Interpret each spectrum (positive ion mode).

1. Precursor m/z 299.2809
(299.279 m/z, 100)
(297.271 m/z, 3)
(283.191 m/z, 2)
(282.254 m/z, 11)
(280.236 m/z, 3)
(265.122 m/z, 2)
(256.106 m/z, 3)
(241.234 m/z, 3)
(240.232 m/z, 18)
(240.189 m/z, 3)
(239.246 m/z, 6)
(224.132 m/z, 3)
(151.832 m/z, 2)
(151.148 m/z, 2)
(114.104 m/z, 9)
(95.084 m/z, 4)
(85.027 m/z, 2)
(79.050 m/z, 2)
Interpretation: Tentative composition C16H35N4O+. Confidence 0.59. It comes off at 269 s.
Ranked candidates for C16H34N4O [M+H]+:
- N-decyl-5-(diaminomethylideneamino)pentanamide, CCCCCCCCCCNC(=O)CCCCN=C(N)N (0.08)
- N-[4-(diaminomethylideneamino)butyl]undecanamide, CCCCCCCCCCC(=O)NCCCCNC(=N)N (in silico) (0.08)
- N-[3-(diaminomethylideneamino)propyl]dodecanamide, CCCCCCCCCCCC(=O)NCCCN=C(N)N (0.04)
- other (0.80)
Peaks:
- 299.279 C16H35N4O+ precursor
- 282.254 C16H32N3O+ loss of NH3
- 240.232 C15H30NO+ loss of CH5N3
- 239.246 C15H31N2+ loss of CH4N2O
- 151.148 C11H19+

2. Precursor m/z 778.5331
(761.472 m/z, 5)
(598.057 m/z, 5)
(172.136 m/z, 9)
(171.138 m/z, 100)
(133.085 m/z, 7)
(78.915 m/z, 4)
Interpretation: Composition C48H73O8+; not identified further. The selected precursor is its M+1 isotope peak. Confidence 0.97. It comes off at 302 s.

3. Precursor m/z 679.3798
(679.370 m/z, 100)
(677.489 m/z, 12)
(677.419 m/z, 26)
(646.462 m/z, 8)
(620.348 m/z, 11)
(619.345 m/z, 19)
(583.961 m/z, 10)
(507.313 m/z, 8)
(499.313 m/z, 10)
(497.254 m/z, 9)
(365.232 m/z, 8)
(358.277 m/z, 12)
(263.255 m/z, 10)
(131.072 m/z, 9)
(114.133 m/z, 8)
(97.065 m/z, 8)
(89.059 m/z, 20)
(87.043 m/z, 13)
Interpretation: Mass differences fit C6H12O6 to 499.313. Fragments with one fitting formula: 97.065 C6H9O+, 89.059 C4H9O2+, 87.043 C4H7O2+. No formula scored well. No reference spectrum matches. It comes off at 404 s.

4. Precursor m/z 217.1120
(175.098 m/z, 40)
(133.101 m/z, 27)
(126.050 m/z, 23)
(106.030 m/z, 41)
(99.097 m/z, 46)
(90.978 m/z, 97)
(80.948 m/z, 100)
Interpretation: Mass differences fit C3H9NO2 to 126.050. No formula scored well. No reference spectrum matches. It comes off at 609 s.

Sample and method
Source: Homo sapiens
MS platform: maXis impact HD
Sample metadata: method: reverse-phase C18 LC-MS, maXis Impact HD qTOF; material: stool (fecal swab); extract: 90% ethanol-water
Dataset: American Gut Phase 1 - Metabolomics
Repository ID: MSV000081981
